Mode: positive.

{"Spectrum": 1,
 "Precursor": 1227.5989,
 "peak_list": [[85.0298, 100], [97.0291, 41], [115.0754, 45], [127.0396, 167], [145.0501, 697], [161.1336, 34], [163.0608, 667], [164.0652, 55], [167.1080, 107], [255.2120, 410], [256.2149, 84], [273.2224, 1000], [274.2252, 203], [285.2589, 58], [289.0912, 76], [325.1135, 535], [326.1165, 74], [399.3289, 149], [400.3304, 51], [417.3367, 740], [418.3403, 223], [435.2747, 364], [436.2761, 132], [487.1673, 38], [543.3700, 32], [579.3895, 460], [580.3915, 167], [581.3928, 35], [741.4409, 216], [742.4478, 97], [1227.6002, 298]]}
Tentatively CC(CCC1(O)OC2CC3C4CCC5CC(OC6OC(CO)C(OC7OC(CO)C(O)C(OC8OC(CO)C(O)C(O)C8O)C7OC7OC(CO)C(O)C(O)C7O)C(O)C6O)CCC5(C)C4CCC3(C)C2C1C)COC1OC(CO)C(O)C(O)C1O or a related isomer (C57H96O29, [M+H-H2O]+). Estimated probability 0.52. Observed at 272 s.
Peaks: 85.0298 C4H5O2+ | 97.0291 C5H5O2+ | 115.0754 C6H11O2+ | 127.0396 C6H7O3+ | 145.0501 C6H9O4+ | 163.0608 C6H11O5+ | 167.1080 C10H15O2+ | 255.2120 C19H27+ | 273.2224 C19H29O+ | 285.2589 C21H33+ | 325.1135 C12H21O10+ | 399.3289 C27H43O2+ | 417.3367 C27H45O3+ | 435.2747 C25H39O6+ | 741.4409 C39H65O13+ | 1227.6002 C57H95O28+ (precursor)

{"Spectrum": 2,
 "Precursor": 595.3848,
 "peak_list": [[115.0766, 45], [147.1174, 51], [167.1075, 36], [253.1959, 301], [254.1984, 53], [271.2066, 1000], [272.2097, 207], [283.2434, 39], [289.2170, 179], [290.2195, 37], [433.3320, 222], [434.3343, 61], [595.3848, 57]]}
C33H55O9+; most likely C33H54O9 as [M+H]+. No structure assigned. Class: Steroids and steroid derivatives. Estimated probability 0.88. Observed at 261 s.
Peaks: 115.0766 C6H11O2+ | 147.1174 C11H15+ | 253.1959 C19H25+ | 271.2066 C19H27O+ | 289.2170 C19H29O2+ | 433.3320 C27H45O4+ (loss of C6H10O5) | 595.3848 C33H55O9+ (precursor)

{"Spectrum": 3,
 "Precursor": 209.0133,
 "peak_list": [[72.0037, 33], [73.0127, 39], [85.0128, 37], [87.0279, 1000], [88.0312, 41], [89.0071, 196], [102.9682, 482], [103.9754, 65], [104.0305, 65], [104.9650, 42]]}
Tentative composition C7H13OS3+. Estimated probability 0.67. Observed at 266 s.
Peaks: 87.0279 C4H7S+ (loss of C3H6OS2) | 89.0071 C3H5OS+ (loss of C4H8S2) | 102.9682 C3H3S2+ (loss of C4H10OS)
Possible structures for C7H12OS3 [M+H]+ (probability): 1-methylsulfinyl-3-(prop-2-enyldisulfanyl)prop-1-ene, C=CCSSCC=C[S+](C)[O-]: 48% | not listed: 52%

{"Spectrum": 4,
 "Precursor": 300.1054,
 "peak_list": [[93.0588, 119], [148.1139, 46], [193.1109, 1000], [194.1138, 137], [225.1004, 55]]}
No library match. Ranked ion formulas (unconfirmed): C17H18NO2S+, score 0.56. Top candidate: [M+H]+ of C17H17NO2S. Observed at 252 s.

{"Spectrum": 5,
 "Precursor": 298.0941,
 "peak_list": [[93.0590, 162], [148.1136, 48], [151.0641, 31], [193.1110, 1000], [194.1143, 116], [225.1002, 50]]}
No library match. Ranked ion formulas (unconfirmed): C13H16NO7+, score 0.67. Top candidate: [M+H]+ of C13H15NO7. Observed at 253 s.

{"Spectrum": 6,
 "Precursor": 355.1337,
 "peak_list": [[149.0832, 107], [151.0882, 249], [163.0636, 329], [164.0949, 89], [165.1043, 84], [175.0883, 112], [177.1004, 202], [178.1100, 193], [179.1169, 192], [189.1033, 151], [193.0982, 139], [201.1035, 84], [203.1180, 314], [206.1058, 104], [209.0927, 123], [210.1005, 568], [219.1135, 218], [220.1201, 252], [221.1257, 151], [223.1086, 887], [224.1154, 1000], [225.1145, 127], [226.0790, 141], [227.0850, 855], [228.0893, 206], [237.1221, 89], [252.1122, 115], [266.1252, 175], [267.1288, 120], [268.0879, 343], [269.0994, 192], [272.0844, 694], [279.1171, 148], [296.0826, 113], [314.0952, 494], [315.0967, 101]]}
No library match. Ranked ion formulas (unconfirmed): C16H23N2O5S+, score 0.14. Observed at 219 s.

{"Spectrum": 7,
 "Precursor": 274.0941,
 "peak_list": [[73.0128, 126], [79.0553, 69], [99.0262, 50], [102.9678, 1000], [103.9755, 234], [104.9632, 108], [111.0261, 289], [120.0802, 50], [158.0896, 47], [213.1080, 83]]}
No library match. Ranked ion formulas (unconfirmed): C12H20NO2S2+, score 0.62. Top candidate: [M+H]+ of C12H19NO2S2. Assuming C12H20NO2S2+: assigned ions: 111.0261 C6H7S+, 102.9678 C3H3S2+, 99.0262 C5H7S+, 79.0553 C6H7+. Observed at 240 s.

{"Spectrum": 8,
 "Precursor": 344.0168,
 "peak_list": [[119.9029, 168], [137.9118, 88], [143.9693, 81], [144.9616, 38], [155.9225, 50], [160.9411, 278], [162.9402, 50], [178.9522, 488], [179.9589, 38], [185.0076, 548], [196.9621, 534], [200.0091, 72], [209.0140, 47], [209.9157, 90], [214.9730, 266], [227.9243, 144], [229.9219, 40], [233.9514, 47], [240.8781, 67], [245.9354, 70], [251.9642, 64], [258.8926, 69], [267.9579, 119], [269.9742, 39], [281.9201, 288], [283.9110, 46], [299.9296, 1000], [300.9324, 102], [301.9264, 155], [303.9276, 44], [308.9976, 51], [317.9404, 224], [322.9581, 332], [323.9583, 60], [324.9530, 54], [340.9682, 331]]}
Reads as inorganic or metal-containing ion. Estimated probability 0.80. Observed at 235 s.

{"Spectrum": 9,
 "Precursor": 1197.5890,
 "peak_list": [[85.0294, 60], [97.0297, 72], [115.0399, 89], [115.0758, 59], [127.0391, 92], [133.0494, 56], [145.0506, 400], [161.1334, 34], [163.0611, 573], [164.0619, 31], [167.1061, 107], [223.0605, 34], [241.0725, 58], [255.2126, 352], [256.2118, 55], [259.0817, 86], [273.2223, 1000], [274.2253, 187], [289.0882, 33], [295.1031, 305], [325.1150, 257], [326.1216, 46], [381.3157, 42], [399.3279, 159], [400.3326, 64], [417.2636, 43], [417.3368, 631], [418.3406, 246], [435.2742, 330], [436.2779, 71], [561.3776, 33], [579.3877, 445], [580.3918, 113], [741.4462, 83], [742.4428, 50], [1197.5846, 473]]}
Tentatively CC1CCC2(OC1)OC1CC3C4CCC5CC(OC6OC(CO)C(OC7OC(CO)C(O)C(OC8OC(CO)C(O)C(OC9OCC(O)C(O)C9O)C8O)C7OC7OC(CO)C(O)C(O)C7O)C(O)C6O)CCC5(C)C4CCC3(C)C1C2C or a related isomer (C56H92O27, [M+H]+). Estimated probability 0.52. Observed at 275 s.
Peaks: 85.0294 C4H5O2+ | 97.0297 C5H5O2+ | 115.0399 C5H7O3+ | 115.0758 C6H11O2+ | 127.0391 C6H7O3+ | 133.0494 C5H9O4+ | 145.0506 C6H9O4+ | 163.0611 C6H11O5+ | 241.0725 C11H13O6+ | 255.2126 C19H27+ | 259.0817 C11H15O7+ | 273.2223 C19H29O+ | 295.1031 C11H19O9+ | 325.1150 C12H21O10+ | 381.3157 C27H41O+ | 399.3279 C27H43O2+ | 417.2636 C25H37O5+ | 417.3368 C27H45O3+ | 435.2742 C25H39O6+ | 741.4462 C39H65O13+ | 1197.5846 C56H93O27+ (precursor)

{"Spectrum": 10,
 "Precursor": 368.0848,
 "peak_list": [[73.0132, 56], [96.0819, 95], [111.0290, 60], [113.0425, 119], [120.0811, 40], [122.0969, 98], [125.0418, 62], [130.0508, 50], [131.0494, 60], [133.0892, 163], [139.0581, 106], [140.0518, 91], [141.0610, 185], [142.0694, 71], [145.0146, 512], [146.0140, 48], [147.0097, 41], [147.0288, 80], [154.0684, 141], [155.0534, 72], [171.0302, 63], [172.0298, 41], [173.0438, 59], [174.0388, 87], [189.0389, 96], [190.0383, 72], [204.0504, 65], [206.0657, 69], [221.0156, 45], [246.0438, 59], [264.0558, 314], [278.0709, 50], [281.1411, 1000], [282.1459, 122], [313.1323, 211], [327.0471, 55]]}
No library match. No formula scored well. Low-mass fragments fit 122.0969 C8H12N+, 96.0819 C6H10N+. Observed at 242 s.

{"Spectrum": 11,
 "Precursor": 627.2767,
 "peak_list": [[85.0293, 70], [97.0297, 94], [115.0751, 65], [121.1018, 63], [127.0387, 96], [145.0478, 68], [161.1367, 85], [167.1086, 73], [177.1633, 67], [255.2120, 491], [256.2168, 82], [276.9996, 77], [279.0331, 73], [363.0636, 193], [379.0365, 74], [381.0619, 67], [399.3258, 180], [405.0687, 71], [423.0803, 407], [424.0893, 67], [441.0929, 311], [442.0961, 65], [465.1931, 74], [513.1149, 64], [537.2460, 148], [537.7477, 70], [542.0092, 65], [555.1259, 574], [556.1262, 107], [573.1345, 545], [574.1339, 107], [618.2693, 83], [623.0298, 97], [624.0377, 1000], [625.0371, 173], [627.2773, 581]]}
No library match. No formula scored well. Low-mass fragments fit 121.1018 C9H13+, 97.0297 C5H5O2+, 85.0293 C4H5O2+. Observed at 274 s.

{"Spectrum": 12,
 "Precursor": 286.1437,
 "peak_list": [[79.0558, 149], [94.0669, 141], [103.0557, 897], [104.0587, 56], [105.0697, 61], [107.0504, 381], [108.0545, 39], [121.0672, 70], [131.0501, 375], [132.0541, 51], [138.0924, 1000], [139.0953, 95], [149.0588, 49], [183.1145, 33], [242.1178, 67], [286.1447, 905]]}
C17H20NO3+; most likely C17H19NO3 as [M+H]+. No structure assigned. Estimated probability 0.70. Observed at 225 s.
Peaks: 79.0558 C6H7+ | 94.0669 C6H8N+ (loss of C11H12O3) | 103.0557 C8H7+ (loss of C9H13NO3) | 105.0697 C8H9+ (loss of C9H11NO3) | 107.0504 C7H7O+ (loss of C10H13NO2) | 131.0501 C9H7O+ (loss of C8H13NO2) | 138.0924 C8H12NO+ (loss of C9H8O2) | 242.1178 C15H16NO2+ (loss of C2H4O) | 286.1447 C17H20NO3+ (precursor)

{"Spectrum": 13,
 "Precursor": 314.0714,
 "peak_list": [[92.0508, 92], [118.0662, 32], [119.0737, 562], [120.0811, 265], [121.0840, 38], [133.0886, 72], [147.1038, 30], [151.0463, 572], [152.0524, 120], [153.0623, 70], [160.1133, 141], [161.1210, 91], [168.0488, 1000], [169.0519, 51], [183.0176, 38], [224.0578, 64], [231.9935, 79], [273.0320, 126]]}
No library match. Ranked ion formulas (unconfirmed): C13H16NO6S+, score 0.16. Low-mass fragments fit 160.1133 C11H14N+, 120.0811 C8H10N+, 92.0508 C6H6N+. Often a marker: 120.0811 (phenylalanine immonium); isomers are possible. Observed at 221 s.

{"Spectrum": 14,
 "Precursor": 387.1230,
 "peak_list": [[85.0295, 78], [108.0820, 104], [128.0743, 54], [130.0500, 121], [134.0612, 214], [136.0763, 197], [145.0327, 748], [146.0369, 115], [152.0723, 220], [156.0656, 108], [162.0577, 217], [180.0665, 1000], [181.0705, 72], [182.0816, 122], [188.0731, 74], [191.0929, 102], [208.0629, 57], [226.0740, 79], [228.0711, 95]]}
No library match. No formula scored well. Low-mass fragments fit 152.0723 C8H10NO2+, 108.0820 C7H10N+, 85.0295 C4H5O2+. Observed at 252 s.

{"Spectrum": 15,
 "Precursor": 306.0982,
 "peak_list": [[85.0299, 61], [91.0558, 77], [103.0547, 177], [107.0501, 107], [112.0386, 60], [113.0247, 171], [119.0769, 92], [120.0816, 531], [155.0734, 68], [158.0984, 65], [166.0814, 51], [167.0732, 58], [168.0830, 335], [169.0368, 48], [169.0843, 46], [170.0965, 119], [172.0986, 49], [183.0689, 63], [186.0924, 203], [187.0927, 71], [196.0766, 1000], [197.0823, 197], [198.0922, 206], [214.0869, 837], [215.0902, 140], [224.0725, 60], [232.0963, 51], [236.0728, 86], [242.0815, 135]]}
C15H16NO6+; most likely C15H15NO6 as [M+H]+. No structure assigned. Estimated probability 0.82. Observed at 280 s.
Peaks: 85.0299 C4H5O2+ | 91.0558 C7H7+ | 103.0547 C8H7+ | 107.0501 C7H7O+ (loss of C8H9NO5) | 113.0247 C5H5O3+ (loss of C10H11NO3) | 120.0816 C8H10N+ (loss of C7H6O6) | 158.0984 C11H12N+ (loss of C4H4O6) | 168.0830 C12H10N+ (loss of C3H6O6) | 170.0965 C12H12N+ (loss of C3H4O6) | 186.0924 C12H12NO+ (loss of C3H4O5) | 196.0766 C13H10NO+ (loss of C2H6O5) | 198.0922 C13H12NO+ (loss of C2H4O5) | 214.0869 C13H12NO2+ (loss of C2H4O4) | 224.0725 C14H10NO2+ (loss of CH6O4) | 242.0815 C14H12NO3+ (loss of CH2O2 + H2O)

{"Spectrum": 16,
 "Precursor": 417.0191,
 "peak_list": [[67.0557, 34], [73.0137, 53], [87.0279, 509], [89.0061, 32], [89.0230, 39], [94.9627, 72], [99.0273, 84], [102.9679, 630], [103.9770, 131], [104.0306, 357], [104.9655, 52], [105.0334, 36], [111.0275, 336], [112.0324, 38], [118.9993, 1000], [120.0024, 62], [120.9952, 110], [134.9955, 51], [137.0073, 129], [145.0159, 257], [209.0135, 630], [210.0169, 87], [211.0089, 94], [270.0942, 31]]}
Possibly a dimer of the ion at 209.0135. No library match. Ranked ion formulas (unconfirmed): C13H13N4O8S2+, score 0.28. Observed at 267 s.

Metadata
Source given for the study: food metagenome
Acquired on: maXis
Study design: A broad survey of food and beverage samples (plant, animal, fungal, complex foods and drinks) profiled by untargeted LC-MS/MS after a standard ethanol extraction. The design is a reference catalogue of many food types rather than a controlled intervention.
This injection: food category: food_source_plant; extract: ethanol-water (19:1); setting: solid material, frozen; material: Garlic_raw; method: C18 reverse phase UHPLC, ESI positive, Bruker maXis impact HD
Title: GFOP - Food - Beverage - Data set 1
